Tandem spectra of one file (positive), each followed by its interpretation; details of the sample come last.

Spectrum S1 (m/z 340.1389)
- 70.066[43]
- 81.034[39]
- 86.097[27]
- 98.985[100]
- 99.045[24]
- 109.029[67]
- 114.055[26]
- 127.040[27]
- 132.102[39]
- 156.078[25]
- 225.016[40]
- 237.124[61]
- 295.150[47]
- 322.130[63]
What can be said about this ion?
Neutral losses: H2O to 322.130. Small ions: 132.102 C6H14NO2+, 127.040 C6H7O3+, 109.029 C6H5O2+, 86.097 C5H12N+, 81.034 C5H5O+. Observed at 251 s.

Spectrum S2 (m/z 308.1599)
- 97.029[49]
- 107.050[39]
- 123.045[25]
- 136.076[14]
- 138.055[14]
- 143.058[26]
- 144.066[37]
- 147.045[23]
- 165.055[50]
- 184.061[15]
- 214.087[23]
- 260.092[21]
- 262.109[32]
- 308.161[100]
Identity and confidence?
Formula candidates: C15H22N3O4+ (score 0.81, explains 88%). If right, neutral C15H21N3O4, [M+H]+. Small ions: 144.066 C6H10NO3+, 138.055 C7H8NO2+, 123.045 C7H7O2+, 107.050 C7H7O+, 97.029 C5H5O2+. Observed at 251 s.

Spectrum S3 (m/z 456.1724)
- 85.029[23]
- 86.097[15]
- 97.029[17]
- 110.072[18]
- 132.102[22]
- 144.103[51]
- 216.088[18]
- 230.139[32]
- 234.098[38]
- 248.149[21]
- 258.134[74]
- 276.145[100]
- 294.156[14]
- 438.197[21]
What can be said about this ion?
Formula candidates: C18H26N5O9+ (score 0.27, explains 95%). Small ions: 144.103 C7H14NO2+, 132.102 C6H14NO2+, 110.072 C5H8N3+, 97.029 C5H5O2+, 85.029 C4H5O2+. Observed at 252 s.

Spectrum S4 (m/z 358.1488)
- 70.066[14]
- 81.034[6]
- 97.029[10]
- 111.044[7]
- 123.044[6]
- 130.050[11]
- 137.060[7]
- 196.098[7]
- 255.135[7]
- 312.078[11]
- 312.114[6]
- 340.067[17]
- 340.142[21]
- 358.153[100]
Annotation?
Neutral losses: C6H10O5 to 196.098. Small ions: 137.060 C8H9O2+, 130.050 C5H8NO3+, 111.044 C6H7O2+, 97.029 C5H5O2+, 70.066 C4H8N+. Observed at 254 s.

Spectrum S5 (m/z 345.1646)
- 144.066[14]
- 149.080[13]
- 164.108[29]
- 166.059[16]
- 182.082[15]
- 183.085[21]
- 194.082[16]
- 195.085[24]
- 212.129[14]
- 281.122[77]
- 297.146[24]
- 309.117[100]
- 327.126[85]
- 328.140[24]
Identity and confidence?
Neutral losses: NH3 to 328.140. Small ions: 164.108 C10H14NO+, 144.066 C6H10NO3+. Observed at 252 s.

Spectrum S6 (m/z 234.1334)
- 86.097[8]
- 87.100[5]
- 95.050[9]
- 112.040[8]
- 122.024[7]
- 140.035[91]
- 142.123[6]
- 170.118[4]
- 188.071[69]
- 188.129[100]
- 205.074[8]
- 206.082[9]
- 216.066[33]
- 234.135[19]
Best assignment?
Tentatively CC(C)CC(NC(C(=O)O)C(C)O)C(=O)O or a related isomer (C10H19NO5, [M+H]+). Much of the strong signal is not assigned to this ion. Observed at 253 s.

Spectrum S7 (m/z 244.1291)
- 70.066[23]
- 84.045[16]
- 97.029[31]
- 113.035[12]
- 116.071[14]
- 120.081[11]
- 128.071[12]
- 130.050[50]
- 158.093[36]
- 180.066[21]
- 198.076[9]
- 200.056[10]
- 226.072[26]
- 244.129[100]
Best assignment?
Small ions: 158.093 C6H12N3O2+, 130.050 C5H8NO3+, 97.029 C5H5O2+, 84.045 C4H6NO+, 70.066 C4H8N+. Observed at 251 s.

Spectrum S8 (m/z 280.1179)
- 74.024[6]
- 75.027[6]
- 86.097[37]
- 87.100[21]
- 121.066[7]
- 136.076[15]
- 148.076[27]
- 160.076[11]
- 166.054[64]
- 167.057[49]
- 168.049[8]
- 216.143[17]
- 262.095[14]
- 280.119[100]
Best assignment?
Ion formula probably C14H18NO5+. Another ion of the same compound would help confirm this. Observed at 250 s.

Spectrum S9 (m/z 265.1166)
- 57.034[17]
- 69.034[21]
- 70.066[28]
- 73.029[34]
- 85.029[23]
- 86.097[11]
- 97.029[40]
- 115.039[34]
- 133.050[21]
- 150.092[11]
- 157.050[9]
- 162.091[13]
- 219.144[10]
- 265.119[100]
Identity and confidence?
Small ions: 115.039 C5H7O3+, 97.029 C5H5O2+, 85.029 C4H5O2+, 73.029 C3H5O2+, 70.066 C4H8N+. Observed at 251 s.

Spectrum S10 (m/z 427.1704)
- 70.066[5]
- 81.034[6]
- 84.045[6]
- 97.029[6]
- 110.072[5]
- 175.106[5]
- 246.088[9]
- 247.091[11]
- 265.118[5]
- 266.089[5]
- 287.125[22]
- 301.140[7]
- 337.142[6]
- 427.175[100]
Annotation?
Neutral losses: C6H10O5 to 265.118. Small ions: 110.072 C5H8N3+, 97.029 C5H5O2+, 84.045 C4H6NO+, 81.034 C5H5O+. Observed at 250 s.

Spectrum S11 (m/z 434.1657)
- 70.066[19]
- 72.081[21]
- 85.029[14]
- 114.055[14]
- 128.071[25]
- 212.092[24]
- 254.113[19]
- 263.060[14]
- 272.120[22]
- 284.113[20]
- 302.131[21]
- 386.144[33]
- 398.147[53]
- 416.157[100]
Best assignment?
Neutral losses: H2O to 416.157, 2 H2O to 398.147. Small ions: 128.071 C6H10NO2+, 114.055 C5H8NO2+, 85.029 C4H5O2+, 72.081 C4H10N+, 70.066 C4H8N+. Observed at 250 s.

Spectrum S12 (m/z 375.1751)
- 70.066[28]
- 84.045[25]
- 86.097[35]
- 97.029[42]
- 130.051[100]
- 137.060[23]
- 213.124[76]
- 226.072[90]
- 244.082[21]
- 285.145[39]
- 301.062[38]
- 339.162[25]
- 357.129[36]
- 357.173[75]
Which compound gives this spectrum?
Neutral losses: C6H10O5 to 213.124. Small ions: 130.051 C5H8NO3+, 97.029 C5H5O2+, 86.097 C5H12N+, 84.045 C4H6NO+, 70.066 C4H8N+. Observed at 250 s.

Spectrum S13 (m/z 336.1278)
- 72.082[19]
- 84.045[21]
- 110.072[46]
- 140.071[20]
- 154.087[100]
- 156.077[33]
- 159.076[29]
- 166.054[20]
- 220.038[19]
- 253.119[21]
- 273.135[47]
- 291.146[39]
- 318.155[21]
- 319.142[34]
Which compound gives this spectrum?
Small ions: 156.077 C6H10N3O2+, 154.087 C8H12NO2+, 140.071 C7H10NO2+, 110.072 C5H8N3+, 84.045 C4H6NO+. Observed at 250 s.

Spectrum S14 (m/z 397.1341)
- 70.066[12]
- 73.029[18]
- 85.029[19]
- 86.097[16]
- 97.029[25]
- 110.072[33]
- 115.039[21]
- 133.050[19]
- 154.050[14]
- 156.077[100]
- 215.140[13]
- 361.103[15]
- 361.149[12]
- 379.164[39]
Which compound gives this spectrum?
Neutral losses: C12H20O10 to 73.029. Small ions: 156.077 C6H10N3O2+, 115.039 C5H7O3+, 110.072 C5H8N3+, 97.029 C5H5O2+, 85.029 C4H5O2+. Observed at 253 s.

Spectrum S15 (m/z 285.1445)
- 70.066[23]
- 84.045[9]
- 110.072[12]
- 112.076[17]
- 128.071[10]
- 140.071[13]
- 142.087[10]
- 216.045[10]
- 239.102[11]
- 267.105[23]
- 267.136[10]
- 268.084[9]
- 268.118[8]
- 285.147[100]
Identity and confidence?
Ion formula probably C13H21N2O5+. Estimated probability 0.84. Observed at 254 s.

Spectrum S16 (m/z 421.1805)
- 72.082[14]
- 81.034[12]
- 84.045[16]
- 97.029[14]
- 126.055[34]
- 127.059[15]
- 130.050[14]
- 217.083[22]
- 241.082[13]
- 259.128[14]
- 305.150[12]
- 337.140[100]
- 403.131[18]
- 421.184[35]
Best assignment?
Ion C17H29N2O10+, likely [M+H]+ of C17H28N2O10; structure open. Estimated probability 0.80. Observed at 251 s.

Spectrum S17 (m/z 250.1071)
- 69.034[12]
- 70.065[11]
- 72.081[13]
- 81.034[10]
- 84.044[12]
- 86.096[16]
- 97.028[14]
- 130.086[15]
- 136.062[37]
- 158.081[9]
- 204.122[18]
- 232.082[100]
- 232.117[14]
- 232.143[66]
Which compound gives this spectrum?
Small ions: 136.062 C5H6N5+, 86.096 C5H12N+, 84.044 C4H6NO+, 72.081 C4H10N+, 69.034 C4H5O+. Observed at 254 s.

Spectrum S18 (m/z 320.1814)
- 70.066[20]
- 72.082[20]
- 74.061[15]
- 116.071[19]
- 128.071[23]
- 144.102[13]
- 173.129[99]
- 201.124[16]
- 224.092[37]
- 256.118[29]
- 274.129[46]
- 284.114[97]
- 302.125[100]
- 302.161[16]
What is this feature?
Small ions: 173.129 C8H17N2O2+, 144.102 C7H14NO2+, 128.071 C6H10NO2+, 116.071 C5H10NO2+, 70.066 C4H8N+. Observed at 254 s.

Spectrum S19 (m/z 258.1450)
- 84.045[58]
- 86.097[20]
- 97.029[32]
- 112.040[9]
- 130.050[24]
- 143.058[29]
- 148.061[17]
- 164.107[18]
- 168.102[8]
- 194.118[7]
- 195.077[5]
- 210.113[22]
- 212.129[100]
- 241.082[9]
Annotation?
Ion formula probably C11H20N3O4+. Another ion of the same compound would help confirm this. Estimated probability 0.88. Observed at 251 s.

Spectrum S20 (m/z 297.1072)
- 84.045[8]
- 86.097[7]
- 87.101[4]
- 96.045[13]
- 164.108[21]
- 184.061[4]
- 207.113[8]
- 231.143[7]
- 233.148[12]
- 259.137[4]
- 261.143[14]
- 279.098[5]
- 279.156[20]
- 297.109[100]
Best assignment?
Neutral losses: H2O to 279.098. Small ions: 164.108 C10H14NO+, 96.045 C5H6NO+, 86.097 C5H12N+, 84.045 C4H6NO+. Observed at 252 s.

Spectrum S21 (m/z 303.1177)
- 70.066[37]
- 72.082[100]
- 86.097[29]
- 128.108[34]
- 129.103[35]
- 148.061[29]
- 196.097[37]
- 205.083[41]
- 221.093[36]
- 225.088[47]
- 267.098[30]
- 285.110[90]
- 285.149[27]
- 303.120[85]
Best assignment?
Ion formula probably C12H19N2O7+. Estimated probability 0.80. Observed at 251 s.

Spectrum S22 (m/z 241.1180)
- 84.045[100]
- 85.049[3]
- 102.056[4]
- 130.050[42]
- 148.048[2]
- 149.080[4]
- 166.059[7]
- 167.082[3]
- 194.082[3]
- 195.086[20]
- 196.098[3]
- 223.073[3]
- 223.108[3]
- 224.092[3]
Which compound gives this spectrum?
Ion C11H17N2O4+, likely [M+H]+ of C11H16N2O4; structure open. Class: Carboxylic acids and derivatives. Estimated probability 0.74. Observed at 252 s.

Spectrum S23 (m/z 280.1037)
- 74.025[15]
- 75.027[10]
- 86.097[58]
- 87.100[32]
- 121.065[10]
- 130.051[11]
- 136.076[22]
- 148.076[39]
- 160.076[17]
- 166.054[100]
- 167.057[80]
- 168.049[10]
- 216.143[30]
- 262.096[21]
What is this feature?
Formula candidates: C11H22NO3S2+ (score 0.78, explains 68%); C11H14N5O4+ (score 0.22, explains 55%). If right, neutral C11H21NO3S2, [M+H]+. Small ions: 130.051 C5H8NO3+, 86.097 C5H12N+, 74.025 C2H4NO2+. Observed at 251 s.

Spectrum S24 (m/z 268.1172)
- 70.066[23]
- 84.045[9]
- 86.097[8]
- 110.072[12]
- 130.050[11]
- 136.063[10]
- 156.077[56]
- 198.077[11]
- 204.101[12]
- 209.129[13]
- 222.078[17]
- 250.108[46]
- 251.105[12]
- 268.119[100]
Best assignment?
Neutral losses: H2O to 250.108, CH2O2 + H2O to 204.101. Small ions: 136.063 C5H6N5+, 130.050 C5H8NO3+, 110.072 C5H8N3+, 84.045 C4H6NO+, 70.066 C4H8N+. Observed at 253 s.

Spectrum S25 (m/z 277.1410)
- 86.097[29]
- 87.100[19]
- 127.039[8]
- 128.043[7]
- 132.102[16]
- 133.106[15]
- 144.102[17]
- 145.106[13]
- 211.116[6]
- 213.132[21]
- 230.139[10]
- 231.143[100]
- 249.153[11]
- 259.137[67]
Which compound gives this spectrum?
Small ions: 144.102 C7H14NO2+, 132.102 C6H14NO2+, 127.039 C6H7O3+, 86.097 C5H12N+. Observed at 250 s.

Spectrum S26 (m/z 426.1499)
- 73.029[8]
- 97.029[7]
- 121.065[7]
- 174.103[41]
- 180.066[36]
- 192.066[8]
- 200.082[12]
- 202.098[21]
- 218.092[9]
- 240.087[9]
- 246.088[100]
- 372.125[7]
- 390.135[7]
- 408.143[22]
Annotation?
Formula candidates: C18H24N3O9+ (score 0.57, explains 81%). If right, neutral C18H23N3O9, [M+H]+. Neutral losses: C6H12O6 to 246.088. Small ions: 174.103 C10H12N3+, 121.065 C8H9O+, 97.029 C5H5O2+, 73.029 C3H5O2+. Observed at 253 s.

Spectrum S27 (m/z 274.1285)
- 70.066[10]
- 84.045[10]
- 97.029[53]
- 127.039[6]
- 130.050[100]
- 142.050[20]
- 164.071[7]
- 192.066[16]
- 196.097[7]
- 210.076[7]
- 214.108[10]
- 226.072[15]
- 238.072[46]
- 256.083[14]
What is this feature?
Ion formula probably C12H20NO6+. Estimated probability 0.90. Observed at 253 s.

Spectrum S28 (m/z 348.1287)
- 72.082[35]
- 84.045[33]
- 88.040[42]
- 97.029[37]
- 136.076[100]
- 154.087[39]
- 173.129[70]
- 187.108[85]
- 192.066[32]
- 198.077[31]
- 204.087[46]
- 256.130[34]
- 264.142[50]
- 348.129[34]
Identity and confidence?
Ion formula probably C14H22NO9+. May be an in-source fragment. Estimated probability 0.62. Observed at 250 s.

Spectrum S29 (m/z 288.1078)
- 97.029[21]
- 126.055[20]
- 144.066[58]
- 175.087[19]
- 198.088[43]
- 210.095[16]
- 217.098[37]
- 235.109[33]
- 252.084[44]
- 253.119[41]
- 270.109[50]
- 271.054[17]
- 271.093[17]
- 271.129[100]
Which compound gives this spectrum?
Ion formula probably C12H18NO7+. Another ion of the same compound would help confirm this. Observed at 253 s.

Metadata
Source given for the study: cereal vinegar sediment (food)
Acquired on: Q Exactive HF-X
Study design: Untargeted LC-MS/MS profiling of the metabolite composition of cereal vinegar sediment, a precipitate from traditional grain vinegar. Runs are replicate extracts of the same sediment in positive mode; the hepatoprotective mouse study is not part of these runs.
Sample metadata: extract: 80% methanol; material: cereal vinegar sediment; method: positive mode, HSS T3, Q Exactive HF-X
Title: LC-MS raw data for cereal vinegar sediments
